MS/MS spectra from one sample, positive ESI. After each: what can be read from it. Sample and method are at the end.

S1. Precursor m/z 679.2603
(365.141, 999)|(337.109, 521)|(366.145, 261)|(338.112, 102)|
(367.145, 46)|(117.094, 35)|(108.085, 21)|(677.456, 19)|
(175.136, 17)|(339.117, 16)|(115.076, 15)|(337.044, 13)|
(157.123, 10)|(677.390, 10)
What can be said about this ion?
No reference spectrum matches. Formula candidates: C33H43O15+ (82% of fragment height). It comes off at 8.9 min.

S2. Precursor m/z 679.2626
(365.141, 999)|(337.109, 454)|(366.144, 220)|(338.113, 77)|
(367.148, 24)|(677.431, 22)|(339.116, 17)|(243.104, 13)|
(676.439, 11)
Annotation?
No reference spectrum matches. Formula candidates: C33H43O15+ (92% of fragment height). It comes off at 8.8 min.

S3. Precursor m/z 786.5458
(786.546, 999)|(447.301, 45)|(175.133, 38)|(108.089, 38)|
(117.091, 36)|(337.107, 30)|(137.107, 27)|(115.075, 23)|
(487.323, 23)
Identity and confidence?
Tentatively the lipid PC O-36:6 (C44H78NO7P, [M+Na]+). Another ion of the same compound would help confirm this. Confidence 0.53. It comes off at 9.5 min.
Annotated peaks: m/z 115.075 C6H11O2+; m/z 117.091 C6H13O2+; m/z 175.133 C9H19O3+; m/z 487.323 C26H48O6P+; m/z 786.546 precursor

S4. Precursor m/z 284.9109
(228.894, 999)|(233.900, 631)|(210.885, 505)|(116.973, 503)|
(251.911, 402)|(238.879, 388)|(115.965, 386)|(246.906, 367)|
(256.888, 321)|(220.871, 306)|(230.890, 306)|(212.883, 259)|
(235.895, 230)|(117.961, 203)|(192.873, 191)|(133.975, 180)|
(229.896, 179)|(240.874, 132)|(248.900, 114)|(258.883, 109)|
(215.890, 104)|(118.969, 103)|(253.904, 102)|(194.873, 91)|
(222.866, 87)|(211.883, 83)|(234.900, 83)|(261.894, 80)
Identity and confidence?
Likely inorganic or metal-containing ion. Confidence 0.80. It comes off at 11.8 min.

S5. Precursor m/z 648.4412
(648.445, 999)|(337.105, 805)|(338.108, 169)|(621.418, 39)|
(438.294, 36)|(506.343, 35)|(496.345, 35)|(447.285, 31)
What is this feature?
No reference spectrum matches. Formula candidates: C37H63NO6P+ (100% of fragment height). It comes off at 10.8 min.

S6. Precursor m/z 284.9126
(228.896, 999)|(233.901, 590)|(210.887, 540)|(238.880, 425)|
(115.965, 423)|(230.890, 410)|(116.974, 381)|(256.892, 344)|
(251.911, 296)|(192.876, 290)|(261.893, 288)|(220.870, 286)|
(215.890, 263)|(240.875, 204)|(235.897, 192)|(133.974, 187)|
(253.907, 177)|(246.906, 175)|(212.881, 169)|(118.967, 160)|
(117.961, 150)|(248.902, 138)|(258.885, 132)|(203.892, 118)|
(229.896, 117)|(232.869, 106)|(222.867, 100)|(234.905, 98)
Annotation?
Likely inorganic or metal-containing ion. Confidence 0.80. It comes off at 10.2 min.

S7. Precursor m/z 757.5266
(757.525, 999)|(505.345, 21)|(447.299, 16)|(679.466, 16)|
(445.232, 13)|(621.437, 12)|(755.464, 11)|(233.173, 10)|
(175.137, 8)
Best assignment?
Tentative composition C42H75N2NaO6P+. Another ion of the same compound would help confirm this. Confidence 0.86. It comes off at 9.4 min.

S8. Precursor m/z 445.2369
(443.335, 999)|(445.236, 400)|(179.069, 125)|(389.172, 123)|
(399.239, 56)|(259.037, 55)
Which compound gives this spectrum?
Tentative composition C20H39NaO7P+. This scan alone may not settle the call. Much of the strong signal is not assigned to this ion. It comes off at 11.9 min.

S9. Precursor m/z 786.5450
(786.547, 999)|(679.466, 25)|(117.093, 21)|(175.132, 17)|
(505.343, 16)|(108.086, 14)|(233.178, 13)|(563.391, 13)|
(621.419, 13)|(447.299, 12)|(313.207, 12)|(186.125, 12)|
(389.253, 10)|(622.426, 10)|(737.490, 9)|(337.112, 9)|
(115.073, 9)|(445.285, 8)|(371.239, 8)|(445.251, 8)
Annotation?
Likely the lipid PC O-36:6 (C44H78NO7P, [M+Na]+). Another ion of the same compound would help confirm this. Confidence 0.72. It comes off at 9.6 min.
Annotated peaks: m/z 117.093 C6H13O2+; m/z 175.132 C9H19O3+; m/z 186.125 C11H17NNa+; m/z 786.547 precursor

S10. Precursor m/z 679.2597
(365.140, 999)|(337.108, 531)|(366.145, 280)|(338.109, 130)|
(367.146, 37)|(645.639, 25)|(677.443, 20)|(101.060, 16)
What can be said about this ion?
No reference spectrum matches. Formula candidates: C33H43O15+ (91% of fragment height). It comes off at 9.3 min.

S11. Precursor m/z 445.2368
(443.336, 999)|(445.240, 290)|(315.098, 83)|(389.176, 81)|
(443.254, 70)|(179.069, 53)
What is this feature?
Tentative composition C20H39NaO7P+. This scan alone may not settle the call. Much of the strong signal is not assigned to this ion. It comes off at 11.6 min.

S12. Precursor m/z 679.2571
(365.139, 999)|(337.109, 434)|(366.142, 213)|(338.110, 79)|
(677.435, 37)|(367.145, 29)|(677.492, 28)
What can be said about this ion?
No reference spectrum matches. Formula candidates: C33H43O15+ (88% of fragment height). It comes off at 9.3 min.

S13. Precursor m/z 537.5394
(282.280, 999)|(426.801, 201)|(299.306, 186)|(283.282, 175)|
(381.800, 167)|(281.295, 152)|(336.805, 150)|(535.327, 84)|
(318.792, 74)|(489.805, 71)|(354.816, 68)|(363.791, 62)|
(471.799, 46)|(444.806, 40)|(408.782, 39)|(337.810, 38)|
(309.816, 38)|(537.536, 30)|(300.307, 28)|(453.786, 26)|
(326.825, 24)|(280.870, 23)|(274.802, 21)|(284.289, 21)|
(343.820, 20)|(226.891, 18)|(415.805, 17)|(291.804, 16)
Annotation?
Tentatively N-[2-(hexadecanoylamino)ethyl]hexadecanamide, CCCCCCCCCCCCCCCC(=O)NCCNC(=O)CCCCCCCCCCCCCCC or a related isomer (C34H68N2O2, [M+H]+). Likely class: Fatty Acyls. Confidence 0.66. It comes off at 11.3 min.
Annotated peaks: m/z 281.295 C18H37N2+; m/z 282.280 C18H36NO+; m/z 299.306 C18H39N2O+; m/z 537.536 precursor
Ranked candidates for C34H68N2O2 [M+H]+: 66% N-[2-(hexadecanoylamino)ethyl]hexadecanamide, CCCCCCCCCCCCCCCC(=O)NCCNC(=O)CCCCCCCCCCCCCCC; 34% none of these

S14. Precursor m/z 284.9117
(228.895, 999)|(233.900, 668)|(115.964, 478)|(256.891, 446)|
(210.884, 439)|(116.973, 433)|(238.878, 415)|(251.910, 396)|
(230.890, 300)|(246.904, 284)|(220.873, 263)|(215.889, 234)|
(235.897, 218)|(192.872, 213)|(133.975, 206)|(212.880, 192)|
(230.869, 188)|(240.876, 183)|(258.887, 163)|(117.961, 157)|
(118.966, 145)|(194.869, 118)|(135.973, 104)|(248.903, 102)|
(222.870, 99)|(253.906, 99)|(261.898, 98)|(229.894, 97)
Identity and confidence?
Likely inorganic or metal-containing ion. Confidence 0.80. It comes off at 11.2 min.

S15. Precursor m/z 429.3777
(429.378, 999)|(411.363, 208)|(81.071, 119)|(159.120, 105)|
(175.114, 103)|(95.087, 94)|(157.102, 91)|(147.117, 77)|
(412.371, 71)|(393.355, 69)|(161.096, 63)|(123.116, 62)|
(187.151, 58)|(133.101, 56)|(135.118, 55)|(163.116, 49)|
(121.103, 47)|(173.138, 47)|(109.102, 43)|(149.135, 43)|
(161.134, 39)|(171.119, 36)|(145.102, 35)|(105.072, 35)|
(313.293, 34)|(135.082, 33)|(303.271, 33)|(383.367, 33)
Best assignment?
The ion is C29H49O2+. This scan alone may not settle the call. Confidence 0.91. It comes off at 9.4 min.
Annotated peaks: m/z 81.071 C6H9+; m/z 95.087 C7H11+; m/z 109.102 C8H13+; m/z 121.103 C9H13+; m/z 123.116 C9H15+; m/z 133.101 C10H13+; m/z 135.082 C9H11O+; m/z 135.118 C10H15+; m/z 145.102 C11H13+; m/z 147.117 C11H15+; m/z 149.135 C11H17+; m/z 157.102 C12H13+; m/z 161.096 C11H13O+; m/z 161.134 C12H17+; m/z 171.119 C13H15+; m/z 175.114 C12H15O+; m/z 303.271 C21H35O+; m/z 313.293 C23H37+; m/z 383.367 C28H47+; m/z 393.355 C29H45+; m/z 411.363 C29H47O+; m/z 429.378 precursor

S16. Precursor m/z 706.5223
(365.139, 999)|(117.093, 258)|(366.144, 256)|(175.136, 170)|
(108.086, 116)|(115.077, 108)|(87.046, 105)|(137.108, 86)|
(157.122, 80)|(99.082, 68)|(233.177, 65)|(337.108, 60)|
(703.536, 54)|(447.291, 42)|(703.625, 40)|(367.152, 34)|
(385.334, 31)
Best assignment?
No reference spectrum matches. Formula: undetermined. By mass alone: 99.082 C6H11O+, 87.046 C4H7O2+. It comes off at 9.2 min.

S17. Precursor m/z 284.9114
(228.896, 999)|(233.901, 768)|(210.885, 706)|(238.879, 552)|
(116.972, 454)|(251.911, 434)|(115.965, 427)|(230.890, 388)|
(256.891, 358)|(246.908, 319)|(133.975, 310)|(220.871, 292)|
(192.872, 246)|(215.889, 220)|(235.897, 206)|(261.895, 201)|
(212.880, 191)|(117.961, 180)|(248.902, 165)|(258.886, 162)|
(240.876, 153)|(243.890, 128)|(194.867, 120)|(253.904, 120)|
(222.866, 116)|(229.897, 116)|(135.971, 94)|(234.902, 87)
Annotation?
Likely inorganic or metal-containing ion. Confidence 0.80. It comes off at 10.7 min.

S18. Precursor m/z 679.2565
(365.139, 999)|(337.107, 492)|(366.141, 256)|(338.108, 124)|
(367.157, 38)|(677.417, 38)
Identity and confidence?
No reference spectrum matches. Formula candidates: C33H43O15+ (93% of fragment height). It comes off at 9.8 min.

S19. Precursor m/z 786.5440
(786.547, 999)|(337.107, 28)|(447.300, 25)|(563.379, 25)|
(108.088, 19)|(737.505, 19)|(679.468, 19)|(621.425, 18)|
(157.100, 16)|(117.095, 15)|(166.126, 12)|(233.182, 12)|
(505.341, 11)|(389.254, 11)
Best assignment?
Tentative composition C44H78NNaO7P+. Another ion of the same compound would help confirm this. It comes off at 9.5 min.

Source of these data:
Organism or sample type: Homo sapiens
Mass spectrometer: maXis
Study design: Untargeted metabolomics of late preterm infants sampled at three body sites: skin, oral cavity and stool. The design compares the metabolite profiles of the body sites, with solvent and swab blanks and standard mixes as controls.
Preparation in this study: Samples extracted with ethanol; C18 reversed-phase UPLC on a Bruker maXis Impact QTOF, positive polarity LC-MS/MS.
Method: C18 RP-UPLC maXis Impact positive mode
Clinical group: healthy late preterm infant
Material: skin swab
Keywords: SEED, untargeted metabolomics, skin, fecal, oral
